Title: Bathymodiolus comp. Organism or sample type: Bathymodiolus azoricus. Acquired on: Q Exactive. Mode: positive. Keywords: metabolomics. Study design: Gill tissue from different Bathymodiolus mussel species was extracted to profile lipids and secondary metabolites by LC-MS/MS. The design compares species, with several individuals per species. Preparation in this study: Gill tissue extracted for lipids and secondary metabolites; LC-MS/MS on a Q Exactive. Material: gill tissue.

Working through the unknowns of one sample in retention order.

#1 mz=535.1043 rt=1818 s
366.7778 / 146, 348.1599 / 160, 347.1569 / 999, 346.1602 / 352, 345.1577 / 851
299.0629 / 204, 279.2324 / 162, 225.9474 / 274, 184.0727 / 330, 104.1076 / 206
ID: Fragments with one fitting formula: 104.1076 C5H14NO+. Often a marker: 104.1076 (choline); isomers are possible.

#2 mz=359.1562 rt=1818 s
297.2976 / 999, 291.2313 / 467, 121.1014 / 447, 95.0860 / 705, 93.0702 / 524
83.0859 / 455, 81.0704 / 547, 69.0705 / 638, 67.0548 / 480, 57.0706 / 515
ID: Fragments with one fitting formula: 121.1014 C9H13+, 95.0860 C7H11+, 93.0702 C7H9+, 83.0859 C6H11+, 81.0704 C6H9+, 69.0705 C5H9+, 67.0548 C5H7+, 57.0706 C4H9+.

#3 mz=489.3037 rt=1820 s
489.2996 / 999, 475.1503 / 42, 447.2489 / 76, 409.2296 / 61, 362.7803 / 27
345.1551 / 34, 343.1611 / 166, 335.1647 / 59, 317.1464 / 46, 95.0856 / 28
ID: Fragments with one fitting formula: 95.0856 C7H11+.
